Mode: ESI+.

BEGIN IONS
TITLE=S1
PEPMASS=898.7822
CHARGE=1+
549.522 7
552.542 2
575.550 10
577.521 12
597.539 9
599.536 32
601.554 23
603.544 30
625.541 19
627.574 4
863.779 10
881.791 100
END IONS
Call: Best ion formula, uncertain: C57H104NO6+. A better scan would help confirm this. RT = 27.3 min

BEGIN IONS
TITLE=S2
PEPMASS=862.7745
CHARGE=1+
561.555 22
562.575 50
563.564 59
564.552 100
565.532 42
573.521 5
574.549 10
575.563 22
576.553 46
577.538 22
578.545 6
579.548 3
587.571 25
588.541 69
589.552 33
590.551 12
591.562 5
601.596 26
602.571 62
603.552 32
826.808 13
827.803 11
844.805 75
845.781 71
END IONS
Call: Best ion formula, uncertain: C54H102NO6+. What was isolated is the M+2 isotope of that ion. RT = 27.3 min

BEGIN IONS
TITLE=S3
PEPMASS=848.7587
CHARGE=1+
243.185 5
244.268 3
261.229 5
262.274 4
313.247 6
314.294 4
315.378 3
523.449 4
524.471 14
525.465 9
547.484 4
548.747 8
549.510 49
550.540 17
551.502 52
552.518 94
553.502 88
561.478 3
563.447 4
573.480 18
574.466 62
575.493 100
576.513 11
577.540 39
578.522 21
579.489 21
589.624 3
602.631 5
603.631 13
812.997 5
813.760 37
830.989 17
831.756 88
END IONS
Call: Best ion formula, uncertain: C53H100NO6+. What was isolated is the M+2 isotope of that ion. RT = 27.4 min

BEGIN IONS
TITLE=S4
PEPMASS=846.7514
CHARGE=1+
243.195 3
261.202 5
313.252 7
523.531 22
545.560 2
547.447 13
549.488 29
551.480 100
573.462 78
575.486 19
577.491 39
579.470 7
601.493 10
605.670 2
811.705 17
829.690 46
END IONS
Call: Composition C53H100NO6+; not identified further. A better scan would help confirm this. Much of the strong signal is not assigned to this ion. RT = 27.4 min

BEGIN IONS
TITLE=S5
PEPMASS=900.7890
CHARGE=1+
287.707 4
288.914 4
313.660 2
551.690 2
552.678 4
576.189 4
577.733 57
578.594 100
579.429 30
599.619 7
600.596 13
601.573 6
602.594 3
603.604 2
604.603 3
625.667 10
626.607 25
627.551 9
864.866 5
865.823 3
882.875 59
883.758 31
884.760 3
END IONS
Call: Best ion formula, uncertain: C57H104NO6+. What was isolated is the M+2 isotope of that ion. RT = 27.4 min

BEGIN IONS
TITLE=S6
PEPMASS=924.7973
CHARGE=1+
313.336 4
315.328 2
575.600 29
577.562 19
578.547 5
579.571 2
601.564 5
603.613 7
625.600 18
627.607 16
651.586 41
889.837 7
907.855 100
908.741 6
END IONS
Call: Composition C59H106NO6+; not identified further. A better scan would help confirm this. RT = 27.3 min

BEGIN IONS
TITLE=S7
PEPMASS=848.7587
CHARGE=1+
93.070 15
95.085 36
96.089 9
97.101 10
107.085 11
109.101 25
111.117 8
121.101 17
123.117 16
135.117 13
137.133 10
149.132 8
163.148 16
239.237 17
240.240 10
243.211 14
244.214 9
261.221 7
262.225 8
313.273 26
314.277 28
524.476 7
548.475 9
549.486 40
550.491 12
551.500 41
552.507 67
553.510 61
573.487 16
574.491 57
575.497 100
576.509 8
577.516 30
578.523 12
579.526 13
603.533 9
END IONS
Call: Composition C53H100NO6+; not identified further. What was isolated is the M+2 isotope of that ion. RT = 27.3 min

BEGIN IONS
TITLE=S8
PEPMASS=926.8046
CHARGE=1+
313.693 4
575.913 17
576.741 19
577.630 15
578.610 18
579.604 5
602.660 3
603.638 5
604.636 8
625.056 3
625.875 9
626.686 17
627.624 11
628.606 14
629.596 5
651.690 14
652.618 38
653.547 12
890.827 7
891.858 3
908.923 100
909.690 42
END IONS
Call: Best ion formula, uncertain: C59H106NO6+. What was isolated is the M+2 isotope of that ion. RT = 27.3 min

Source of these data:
Organism: Homo sapiens
Study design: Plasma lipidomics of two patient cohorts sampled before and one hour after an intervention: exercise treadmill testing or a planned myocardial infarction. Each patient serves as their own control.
Material: plasma
Method: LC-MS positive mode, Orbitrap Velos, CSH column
Extract: modified Folch chloroform/methanol
Project: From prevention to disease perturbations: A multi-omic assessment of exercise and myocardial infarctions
